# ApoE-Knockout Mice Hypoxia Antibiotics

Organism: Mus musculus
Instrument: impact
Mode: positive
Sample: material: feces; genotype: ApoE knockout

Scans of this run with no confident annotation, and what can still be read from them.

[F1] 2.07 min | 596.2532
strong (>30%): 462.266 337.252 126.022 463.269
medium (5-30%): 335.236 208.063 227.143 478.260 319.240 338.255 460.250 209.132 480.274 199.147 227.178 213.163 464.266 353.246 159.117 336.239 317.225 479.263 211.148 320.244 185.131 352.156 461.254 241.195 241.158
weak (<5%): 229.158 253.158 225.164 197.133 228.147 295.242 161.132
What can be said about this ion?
[M+H]+ of C26H45NO10S2; a weak lead is 3-Sulfocholyltaurine, CC(CCC(=O)NCCS(=O)(=O)O)C1CCC2C3C(O)CC4CC(OS(=O)(=O)O)CCC4(C)C3CC(O)C12C or something close to it. Likely class: Steroids and steroid derivatives. (p = 0.52).
Candidates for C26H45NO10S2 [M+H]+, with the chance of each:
3-Sulfocholyltaurine, CC(CCC(=O)NCCS(=O)(=O)O)C1CCC2C3C(O)CC4CC(OS(=O)(=O)O)CCC4(C)C3CC(O)C12C (0.40)
CC(CCC(=O)NCCS(=O)(=O)O)C1CCC2C3C(OS(=O)(=O)O)CC4CC(O)CCC4(C)C3CC(O)C12C (0.13)
CC(CCC(=O)NCCS(=O)(=O)O)C1CCC2C3C(OS(=O)(=O)O)C(O)C4CC(O)CCC4(C)C3CCC12C (0.06)
not listed (0.41)
Peak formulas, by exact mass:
m/z 126.022 C2H8NO3S+
m/z 159.117 C12H15+
m/z 185.131 C14H17+
m/z 197.133 C15H17+
m/z 199.147 C15H19+
m/z 208.063 C7H14NO4S+
m/z 209.132 C16H17+
m/z 211.148 C16H19+
m/z 213.163 C16H21+
m/z 225.164 C17H21+
m/z 227.143 C16H19O+
m/z 227.178 C17H23+
m/z 229.158 C16H21O+
m/z 241.158 C17H21O+
m/z 241.195 C18H25+
m/z 253.158 C18H21O+
m/z 317.225 C24H29+
m/z 319.240 C24H31+
m/z 335.236 C24H31O+
m/z 337.252 C24H33O+
m/z 352.156 C18H26NO4S+
m/z 353.246 C24H33O2+
m/z 460.250 C23H40O7S+•
m/z 464.266 C22H42NO7S+

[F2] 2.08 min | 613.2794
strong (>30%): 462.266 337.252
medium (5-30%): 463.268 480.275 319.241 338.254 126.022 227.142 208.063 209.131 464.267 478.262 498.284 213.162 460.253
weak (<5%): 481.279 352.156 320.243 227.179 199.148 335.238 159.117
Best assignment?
[M+NH4]+ of C26H45NO10S2; a weak lead is 3-Sulfocholyltaurine, CC(CCC(=O)NCCS(=O)(=O)O)C1CCC2C3C(O)CC4CC(OS(=O)(=O)O)CCC4(C)C3CC(O)C12C or something close to it. Likely class: Steroids and steroid derivatives. (p = 0.52).
Candidates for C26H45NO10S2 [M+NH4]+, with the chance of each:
3-Sulfocholyltaurine, CC(CCC(=O)NCCS(=O)(=O)O)C1CCC2C3C(O)CC4CC(OS(=O)(=O)O)CCC4(C)C3CC(O)C12C (0.28)
CC(CCC(=O)NCCS(=O)(=O)O)C1CCC2C3C(OS(=O)(=O)O)CC4CC(O)CCC4(C)C3CC(O)C12C (0.14)
CC(CCC(=O)NCCS(=O)(=O)O)C1CCC2C3C(O)CC4CC(O)CCC4(C)C3CC(OS(=O)(=O)O)C12C (in silico) (0.03)
not listed (0.55)
Peak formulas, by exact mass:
m/z 126.022 C2H8NO3S+
m/z 208.063 C7H14NO4S+
m/z 209.131 C8H21N2O2S+
m/z 213.162 C16H21+
m/z 227.142 C16H19O+
m/z 464.267 C22H42NO7S+
m/z 478.262 C22H40NO10+

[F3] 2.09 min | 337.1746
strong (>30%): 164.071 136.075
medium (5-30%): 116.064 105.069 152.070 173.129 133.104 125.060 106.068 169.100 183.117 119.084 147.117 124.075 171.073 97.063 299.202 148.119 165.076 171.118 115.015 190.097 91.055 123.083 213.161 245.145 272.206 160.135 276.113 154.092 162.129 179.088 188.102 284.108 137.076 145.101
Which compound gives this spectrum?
Ion formula probably C17H25N2O5+. This scan alone may not settle the call.

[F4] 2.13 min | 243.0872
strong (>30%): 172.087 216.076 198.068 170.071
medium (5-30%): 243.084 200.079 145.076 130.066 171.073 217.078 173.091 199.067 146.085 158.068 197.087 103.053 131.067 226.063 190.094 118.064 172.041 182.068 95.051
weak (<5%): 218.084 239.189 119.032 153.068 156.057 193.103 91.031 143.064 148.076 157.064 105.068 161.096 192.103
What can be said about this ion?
[M+H]+ of C12H10N4O2, probably lumichrome, Cc1cc2nc3[nH]c(=O)[nH]c(=O)c3nc2cc1C. Likely class: Pteridines and derivatives. This scan alone may not settle the call. (p = 0.83).
Candidates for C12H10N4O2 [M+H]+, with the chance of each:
lumichrome, Cc1cc2nc3[nH]c(=O)[nH]c(=O)c3nc2cc1C (0.83)
not listed (0.17)
Peak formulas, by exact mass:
m/z 118.064 C8H8N+
m/z 145.076 C9H9N2+ (C3H2N2O2 lost)
m/z 148.076 C9H10NO+ (C3HN3O lost)
m/z 170.071 C10H8N3+ (C2H3NO2 lost)
m/z 172.087 C10H10N3+ (C2HNO2 lost)
m/z 216.076 C11H10N3O2+ (HCN lost)

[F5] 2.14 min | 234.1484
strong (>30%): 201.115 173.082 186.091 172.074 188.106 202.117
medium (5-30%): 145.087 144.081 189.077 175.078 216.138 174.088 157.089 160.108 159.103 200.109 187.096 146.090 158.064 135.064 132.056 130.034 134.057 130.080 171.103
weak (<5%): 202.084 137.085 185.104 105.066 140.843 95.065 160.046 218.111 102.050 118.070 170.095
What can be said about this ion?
The ion is C14H20NO2+. This scan alone may not settle the call. (p = 0.96).
Candidates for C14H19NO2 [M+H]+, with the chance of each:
1-[2-[ethyl(prop-2-ynyl)amino]-6-methoxyphenyl]ethanol, C#CCN(CC)c1cccc(OC)c1C(C)O (0.14)
6,8-dimethoxy-2,2,4-trimethyl-1H-quinoline, COc1cc(OC)c2c(c1)C(C)=CC(C)(C)N2 (0.07)
5-ethyl-7-(1-hydroxypropyl)-3-methyl-1,3-dihydroindol-2-one, CCc1cc(C(O)CC)c2c(c1)C(C)C(=O)N2 (0.07)
6,7-dimethoxy-1,3,3-trimethyl-3,4-dihydroisoquinoline, COc1cc2c(cc1OC)C(C)=NC(C)(C)C2 (0.07)
not listed (0.65)
Peak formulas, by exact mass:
m/z 144.081 C10H10N+ (C4H10O2 lost)
m/z 157.089 C11H11N+•
m/z 170.095 C12H12N+ (C2H8O2 lost)
m/z 186.091 C12H12NO+ (C2H8O lost)
m/z 188.106 C12H14NO+ (C2H6O lost)
m/z 201.115 C13H15NO+•
m/z 216.138 C14H18NO+ (H2O lost)

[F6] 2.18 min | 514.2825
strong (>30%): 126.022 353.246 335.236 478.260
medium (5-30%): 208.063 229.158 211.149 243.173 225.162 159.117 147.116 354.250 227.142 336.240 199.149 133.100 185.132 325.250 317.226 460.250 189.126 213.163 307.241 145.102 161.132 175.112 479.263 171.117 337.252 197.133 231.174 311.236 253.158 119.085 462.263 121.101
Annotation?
Tentatively 7-oxo-taurodeoxycholate, CC(CCC(=O)NCCS(=O)(=O)O)C1CCC2C3C(=O)CC4CC(O)CCC4(C)C3CC(O)C12C (C26H43NO7S, [M+H]+). Likely class: Steroids and steroid derivatives. (p = 0.66).
Candidates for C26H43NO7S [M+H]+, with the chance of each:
7-oxo-taurodeoxycholate, CC(CCC(=O)NCCS(=O)(=O)O)C1CCC2C3C(=O)CC4CC(O)CCC4(C)C3CC(O)C12C (0.66)
not listed (0.34)
Peak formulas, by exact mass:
m/z 119.085 C9H11+
m/z 121.101 C9H13+
m/z 126.022 C2H8NO3S+
m/z 133.100 C10H13+
m/z 145.102 C11H13+
m/z 147.116 C11H15+
m/z 159.117 C12H15+
m/z 161.132 C12H17+
m/z 171.117 C13H15+
m/z 175.112 C12H15O+
m/z 185.132 C14H17+
m/z 189.126 C13H17O+
m/z 199.149 C15H19+
m/z 208.063 C7H14NO4S+
m/z 211.149 C16H19+
m/z 213.163 C16H21+
m/z 225.162 C17H21+
m/z 227.142 C16H19O+
m/z 229.158 C16H21O+
m/z 231.174 C16H23O+
m/z 243.173 C17H23O+
m/z 253.158 C18H21O+
m/z 307.241 C23H31+
m/z 311.236 C22H31O+
m/z 317.226 C24H29+
m/z 335.236 C24H31O+
m/z 337.252 C24H33O+
m/z 353.246 C24H33O2+
m/z 460.250 C26H38NO4S+ (3 H2O lost)
m/z 478.260 C26H40NO5S+ (2 H2O lost)

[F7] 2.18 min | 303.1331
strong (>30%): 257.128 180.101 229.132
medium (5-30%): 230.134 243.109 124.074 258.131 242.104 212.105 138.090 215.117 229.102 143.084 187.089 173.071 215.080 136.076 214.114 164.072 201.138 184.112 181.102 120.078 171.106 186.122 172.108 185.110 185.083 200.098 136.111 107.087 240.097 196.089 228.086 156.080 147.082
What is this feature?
Ion formula probably C16H19N2O4+. This scan alone may not settle the call. (p = 0.77).
Candidates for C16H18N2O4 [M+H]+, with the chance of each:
COC(=O)C(Cc1ccccc1)NC(=O)NCc1ccco1 (0.17)
not listed (0.83)
Peak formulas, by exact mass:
m/z 136.076 C8H10NO+
m/z 136.111 C9H14N+
m/z 156.080 C11H10N+
m/z 173.071 C10H9N2O+
m/z 180.101 C10H14NO2+
m/z 184.112 C13H14N+
m/z 201.138 C13H17N2+
m/z 212.105 C11H16O4+•
m/z 215.117 C13H15N2O+ (C3H4O3 lost)
m/z 229.132 C14H17N2O+ (C2H2O3 lost)
m/z 242.104 C14H14N2O2+•
m/z 257.128 C15H17N2O2+ (CH2O2 lost)

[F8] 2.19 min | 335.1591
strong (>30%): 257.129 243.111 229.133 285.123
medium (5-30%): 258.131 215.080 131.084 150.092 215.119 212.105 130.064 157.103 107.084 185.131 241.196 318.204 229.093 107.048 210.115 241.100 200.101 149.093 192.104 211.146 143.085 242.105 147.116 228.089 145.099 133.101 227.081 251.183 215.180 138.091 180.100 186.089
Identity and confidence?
Ion formula probably C20H24NaO3+. This ion alone may not settle the call. Much of the strong signal is not assigned to this ion.

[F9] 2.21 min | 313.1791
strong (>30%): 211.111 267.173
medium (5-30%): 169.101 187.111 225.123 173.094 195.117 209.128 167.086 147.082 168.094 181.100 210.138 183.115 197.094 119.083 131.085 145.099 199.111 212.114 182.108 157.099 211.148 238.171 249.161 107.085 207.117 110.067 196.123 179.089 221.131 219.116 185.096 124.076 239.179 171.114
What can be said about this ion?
Ion C20H25O3+, likely [M+H]+ of C20H24O3; structure open. (p = 0.86).
Candidates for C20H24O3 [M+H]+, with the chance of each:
CCc1c(C)ccc2c1C(=O)CC1C3(C)CCCC21COC3=O (0.26)
C=C(C)c1ccc2c(c1)C(=O)CC1C(C)(C(=O)O)CCCC21C (in silico) (0.08)
CCc1c(C)ccc2c1C(=O)CC1C3(C)CCCC21OCC3=O (0.04)
not listed (0.62)
Peak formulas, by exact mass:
m/z 107.085 C8H11+
m/z 131.085 C10H11+
m/z 168.094 C13H12+•
m/z 169.101 C13H13+
m/z 181.100 C14H13+
m/z 182.108 C14H14+•
m/z 185.096 C13H13O+
m/z 187.111 C13H15O+
m/z 195.117 C15H15+
m/z 199.111 C14H15O+
m/z 207.117 C16H15+
m/z 211.111 C15H15O+
m/z 211.148 C16H19+
m/z 219.116 C17H15+ (C3H10O3 lost)
m/z 221.131 C17H17+ (C3H8O3 lost)
m/z 238.171 C18H22+•
m/z 239.179 C18H23+ (C2H2O3 lost)
m/z 267.173 C19H23O+ (CH2O2 lost)

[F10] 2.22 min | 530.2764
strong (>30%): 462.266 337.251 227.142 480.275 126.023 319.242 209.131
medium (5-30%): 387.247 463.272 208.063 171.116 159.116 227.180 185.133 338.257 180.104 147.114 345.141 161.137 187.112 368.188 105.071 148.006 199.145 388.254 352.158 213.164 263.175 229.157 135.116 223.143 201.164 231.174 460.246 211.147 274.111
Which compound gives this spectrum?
Ion formula probably C26H44NO8S+. This ion alone may not settle the call. (p = 0.69).
Peak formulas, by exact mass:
m/z 126.023 C2H8NO3S+
m/z 135.116 C10H15+
m/z 148.006 C4H6NO3S+
m/z 159.116 C12H15+
m/z 171.116 C13H15+
m/z 180.104 C7H18NO2S+
m/z 185.133 C14H17+
m/z 187.112 C13H15O+
m/z 201.164 C15H21+
m/z 208.063 C7H14NO4S+
m/z 211.147 C16H19+
m/z 213.164 C16H21+
m/z 227.142 C16H19O+
m/z 229.157 C16H21O+
m/z 231.174 C16H23O+
m/z 274.111 C12H20NO4S+
m/z 319.242 C24H31+
m/z 337.251 C24H33O+
m/z 345.141 C15H23NO8+•
m/z 352.158 C18H26NO4S+
m/z 368.188 C19H30NO4S+
m/z 460.246 C23H40O7S+•
m/z 463.272 C23H43O7S+ (C3HNO lost)

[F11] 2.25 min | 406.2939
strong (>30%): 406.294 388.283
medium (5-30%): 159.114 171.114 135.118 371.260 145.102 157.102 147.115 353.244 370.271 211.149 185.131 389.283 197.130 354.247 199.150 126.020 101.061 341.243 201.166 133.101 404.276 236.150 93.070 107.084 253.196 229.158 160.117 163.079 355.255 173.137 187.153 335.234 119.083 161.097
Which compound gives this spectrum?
The ion is C24H40NO4+.

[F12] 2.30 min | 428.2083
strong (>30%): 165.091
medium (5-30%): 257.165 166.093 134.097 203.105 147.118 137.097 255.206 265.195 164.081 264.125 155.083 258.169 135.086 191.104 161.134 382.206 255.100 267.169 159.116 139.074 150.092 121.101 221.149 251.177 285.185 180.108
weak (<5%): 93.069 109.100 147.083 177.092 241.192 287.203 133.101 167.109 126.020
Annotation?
Ion formula probably C21H34NO6S+. This scan alone may not settle the call. (p = 0.78).
Peak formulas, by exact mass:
m/z 109.100 C8H13+
m/z 121.101 C9H13+
m/z 133.101 C10H13+
m/z 139.074 C8H11O2+
m/z 147.083 C7H15OS+
m/z 150.092 C9H12NO+
m/z 159.116 C12H15+
m/z 165.091 C10H13O2+
m/z 264.125 C11H22NO4S+
m/z 265.195 C20H25+
m/z 285.185 C19H25O2+
m/z 287.203 C16H31O2S+

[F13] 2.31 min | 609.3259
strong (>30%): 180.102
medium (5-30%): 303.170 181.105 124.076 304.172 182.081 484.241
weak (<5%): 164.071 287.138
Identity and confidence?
Ion C33H45N4O7+, likely [M+H]+ of C33H44N4O7; structure open. Likely class: Tetrapyrroles and derivatives. (p = 0.87).
Candidates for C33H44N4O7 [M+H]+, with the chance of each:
CCC1=C(C)C(Cc2[nH]c(Cc3[nH]c(CC4NC(=O)C(C)=C4CCO)c(C)c3CCC(=O)O)c(CCC(=O)O)c2C)NC1=O (0.30)
CC=C1C(=O)NC(Cc2[nH]c(Cc3[nH]c(=CC4NC(=O)C(C)C4CC)c(=CO)c3CCC(=O)O)c(CCC(=O)O)c2C)C1C (0.04)
CCC1C(=O)NC(Cc2[nH]c(Cc3[nH]c(C=C4NC(=O)C(C)C4CC)c(C)c3CCC(=O)O)c(CCC(=O)O)c2C)C1=CO (0.04)
not listed (0.62)
Peak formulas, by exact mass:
m/z 124.076 C7H10NO+
m/z 164.071 C9H10NO2+
m/z 180.102 C10H14NO2+
m/z 182.081 C9H12NO3+
m/z 287.138 C16H19N2O3+
m/z 303.170 C17H23N2O3+
m/z 484.241 C26H34N3O6+

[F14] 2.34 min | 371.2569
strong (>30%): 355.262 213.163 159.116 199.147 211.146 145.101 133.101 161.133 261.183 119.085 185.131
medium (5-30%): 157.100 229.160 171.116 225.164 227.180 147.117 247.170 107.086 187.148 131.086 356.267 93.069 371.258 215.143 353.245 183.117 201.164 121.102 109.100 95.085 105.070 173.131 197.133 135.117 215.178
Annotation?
The ion is C24H35O3+. Likely class: Steroids and steroid derivatives. (p = 1.00).
Peak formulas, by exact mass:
m/z 93.069 C7H9+
m/z 95.085 C7H11+
m/z 105.070 C8H9+
m/z 107.086 C8H11+
m/z 119.085 C9H11+
m/z 131.086 C10H11+
m/z 133.101 C10H13+
m/z 135.117 C10H15+
m/z 145.101 C11H13+
m/z 147.117 C11H15+
m/z 159.116 C12H15+
m/z 171.116 C13H15+
m/z 183.117 C14H15+
m/z 185.131 C14H17+
m/z 187.148 C14H19+
m/z 197.133 C15H17+
m/z 199.147 C15H19+
m/z 201.164 C15H21+
m/z 213.163 C16H21+
m/z 215.143 C15H19O+
m/z 225.164 C17H21+
m/z 227.180 C17H23+
m/z 247.170 C16H23O2+
m/z 261.183 C17H25O2+
m/z 353.245 C24H33O2+ (H2O lost)
m/z 371.258 C24H35O3+ (precursor)

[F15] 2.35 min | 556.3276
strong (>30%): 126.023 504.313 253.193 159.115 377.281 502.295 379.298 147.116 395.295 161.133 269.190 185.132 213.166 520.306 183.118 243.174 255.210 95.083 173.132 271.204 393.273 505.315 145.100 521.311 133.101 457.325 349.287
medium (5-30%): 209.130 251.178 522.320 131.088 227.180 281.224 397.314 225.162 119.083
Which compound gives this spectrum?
Ion formula probably C29H50NO7S+. Likely class: Steroids and steroid derivatives. (p = 0.87).
Peak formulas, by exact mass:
m/z 131.088 C7H15S+
m/z 133.101 C10H13+
m/z 145.100 C11H13+
m/z 147.116 C11H15+
m/z 161.133 C12H17+
m/z 173.132 C13H17+
m/z 185.132 C14H17+
m/z 213.166 C13H25S+
m/z 225.162 C17H21+
m/z 227.180 C17H23+
m/z 243.174 C17H23O+
m/z 251.178 C19H23+
m/z 255.210 C19H27+
m/z 269.190 C19H25O+
m/z 271.204 C19H27O+
m/z 349.287 C26H37+
m/z 379.298 C27H39O+
m/z 397.314 C24H45O2S+
m/z 520.306 C29H46NO5S+ (2 H2O lost)

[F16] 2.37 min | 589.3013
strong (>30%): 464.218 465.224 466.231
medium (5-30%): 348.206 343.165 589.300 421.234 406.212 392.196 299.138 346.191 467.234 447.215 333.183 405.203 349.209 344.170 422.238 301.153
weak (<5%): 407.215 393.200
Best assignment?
Ion C33H41N4O6+, likely [M+H]+ of C33H40N4O6; structure open. Likely class: Tetrapyrroles and derivatives. (p = 0.87).
Candidates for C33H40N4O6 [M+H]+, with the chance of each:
CC=C1C(=CC2=NC(=Cc3[nH]c(CC4NC(=O)C(CC)=C4C)c(C)c3CCC(=O)O)C(CCC(=O)O)=C2C)NC(=O)C1C (in silico) (0.13)
not listed (0.87)
Peak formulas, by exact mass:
m/z 299.138 C17H19N2O3+
m/z 301.153 C17H21N2O3+
m/z 343.165 C19H23N2O4+
m/z 346.191 C22H24N3O+
m/z 348.206 C22H26N3O+
m/z 392.196 C23H26N3O3+
m/z 406.212 C24H28N3O3+
m/z 447.215 C28H31O5+
m/z 464.218 C26H30N3O5+
m/z 466.231 C26H32N3O5+
m/z 589.300 C33H41N4O6+ (precursor)
